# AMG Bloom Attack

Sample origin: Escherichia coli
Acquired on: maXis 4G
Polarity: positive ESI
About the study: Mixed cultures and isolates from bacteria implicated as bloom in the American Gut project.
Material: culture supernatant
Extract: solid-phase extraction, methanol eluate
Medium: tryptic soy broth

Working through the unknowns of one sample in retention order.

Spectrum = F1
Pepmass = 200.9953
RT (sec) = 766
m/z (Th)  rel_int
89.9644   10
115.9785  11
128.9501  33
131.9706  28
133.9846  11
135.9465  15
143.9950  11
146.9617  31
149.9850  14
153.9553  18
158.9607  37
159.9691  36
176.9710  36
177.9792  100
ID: Likely inorganic or metal-containing ion. (p = 0.80)

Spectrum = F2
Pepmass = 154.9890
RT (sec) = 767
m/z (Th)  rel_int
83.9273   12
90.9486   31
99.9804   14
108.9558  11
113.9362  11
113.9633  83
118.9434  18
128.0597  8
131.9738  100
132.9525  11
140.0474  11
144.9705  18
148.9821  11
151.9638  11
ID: Likely inorganic or metal-containing ion. (p = 0.80)

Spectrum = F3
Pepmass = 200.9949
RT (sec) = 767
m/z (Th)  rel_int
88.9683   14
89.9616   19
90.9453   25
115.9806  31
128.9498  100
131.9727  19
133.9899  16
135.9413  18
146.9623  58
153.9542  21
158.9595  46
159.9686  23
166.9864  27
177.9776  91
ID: Likely inorganic or metal-containing ion. A better scan would help confirm this. (p = 0.78)

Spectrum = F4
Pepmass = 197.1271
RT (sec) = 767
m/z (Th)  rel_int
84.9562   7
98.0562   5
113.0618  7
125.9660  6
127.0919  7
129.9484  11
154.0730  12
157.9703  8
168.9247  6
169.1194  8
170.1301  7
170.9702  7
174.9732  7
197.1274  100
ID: Tentative composition C10H17N2O2+. A better scan would help confirm this.

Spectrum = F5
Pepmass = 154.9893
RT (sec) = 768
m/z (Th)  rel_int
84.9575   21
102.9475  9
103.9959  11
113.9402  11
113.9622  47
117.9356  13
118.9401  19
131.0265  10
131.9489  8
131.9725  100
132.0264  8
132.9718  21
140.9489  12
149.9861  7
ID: Likely inorganic or metal-containing ion. A better scan would help confirm this. (p = 0.78)

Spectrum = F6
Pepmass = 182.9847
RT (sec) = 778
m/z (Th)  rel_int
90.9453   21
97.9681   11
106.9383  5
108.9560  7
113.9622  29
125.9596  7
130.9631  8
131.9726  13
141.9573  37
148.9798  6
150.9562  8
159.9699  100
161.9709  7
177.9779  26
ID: Likely inorganic or metal-containing ion. (p = 0.80)

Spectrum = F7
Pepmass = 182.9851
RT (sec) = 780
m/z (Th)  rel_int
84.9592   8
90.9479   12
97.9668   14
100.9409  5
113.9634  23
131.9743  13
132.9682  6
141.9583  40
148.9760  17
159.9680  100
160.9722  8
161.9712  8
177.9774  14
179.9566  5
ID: Likely inorganic or metal-containing ion. (p = 0.80)

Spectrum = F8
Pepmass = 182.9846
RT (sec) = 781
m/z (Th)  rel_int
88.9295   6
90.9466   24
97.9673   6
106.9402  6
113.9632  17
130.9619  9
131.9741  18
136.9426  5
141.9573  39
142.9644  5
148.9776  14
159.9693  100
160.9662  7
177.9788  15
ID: Likely inorganic or metal-containing ion. A better scan would help confirm this. (p = 0.78)
